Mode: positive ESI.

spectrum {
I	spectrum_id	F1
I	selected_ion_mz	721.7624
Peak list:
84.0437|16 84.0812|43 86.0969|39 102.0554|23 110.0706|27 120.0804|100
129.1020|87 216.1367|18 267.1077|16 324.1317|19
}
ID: Small ions: 129.1020 C6H13N2O+, 120.0804 C8H10N+, 110.0706 C5H8N3+, 84.0437 C4H6NO+. Commonly read as 120.0804 (phenylalanine immonium), 110.0706 (histidine immonium), 84.0437 (glutamate or glutamine fragment), though other structures fit. Eluted at 4.4 min.

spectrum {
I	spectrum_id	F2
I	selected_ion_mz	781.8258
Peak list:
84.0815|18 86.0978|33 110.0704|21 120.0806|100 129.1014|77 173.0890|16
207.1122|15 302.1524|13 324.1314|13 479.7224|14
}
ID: Small ions: 120.0806 C8H10N+, 110.0704 C5H8N3+. Commonly read as 120.0806 (phenylalanine immonium), 110.0704 (histidine immonium), though other structures fit. Eluted at 4.4 min.

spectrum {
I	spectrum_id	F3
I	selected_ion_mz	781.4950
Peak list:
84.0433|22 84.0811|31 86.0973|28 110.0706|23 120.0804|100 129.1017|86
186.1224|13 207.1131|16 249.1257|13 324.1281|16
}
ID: Small ions: 129.1017 C6H13N2O+, 120.0804 C8H10N+, 110.0706 C5H8N3+, 84.0811 C5H10N+. Commonly read as 120.0804 (phenylalanine immonium), 110.0706 (histidine immonium), 84.0811 (lysine or pipecolate immonium), though other structures fit. Eluted at 4.4 min.

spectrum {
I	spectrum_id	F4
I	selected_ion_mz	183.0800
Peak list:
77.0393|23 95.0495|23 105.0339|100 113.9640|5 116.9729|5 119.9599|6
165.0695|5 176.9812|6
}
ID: [M+H]+ of C13H10O; best candidate, uncertain: Benzophenone, O=C(c1ccccc1)c1ccccc1. Likely class: Benzene and substituted derivatives. Eluted at 5.5 min.
Candidates for C13H10O [M+H]+, with the chance of each: Benzophenone, O=C(c1ccccc1)c1ccccc1, p=70%; C=C1C=CC=C1C(=O)c1ccccc1 (in silico), p=3%; none of these, p=27%
Peak assignments: 165.0695: C13H9+; 105.0339: C7H5O+; 95.0495: C6H7O+; 77.0393: C6H5+

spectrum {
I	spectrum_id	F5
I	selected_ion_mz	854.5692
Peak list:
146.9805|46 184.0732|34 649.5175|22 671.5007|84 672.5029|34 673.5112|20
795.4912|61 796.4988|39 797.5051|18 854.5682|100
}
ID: Ion C48H82NNaO8P+, likely [M+Na]+ of C48H82NO8P; structure open. Likely class: Glycerophospholipids. Eluted at 8.9 min.
Peak assignments: 854.5682: precursor; 796.4988: C45H74NaO8P+•; 795.4912: C45H73NaO8P+; 146.9805: C2H5NaO4P+

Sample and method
Species: Mus musculus
Acquired on: impact
Preparation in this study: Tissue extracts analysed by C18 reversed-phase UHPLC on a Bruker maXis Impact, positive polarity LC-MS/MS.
Run details: method: C18 RP-UHPLC positive maXis Impact; material: vagina
Keywords: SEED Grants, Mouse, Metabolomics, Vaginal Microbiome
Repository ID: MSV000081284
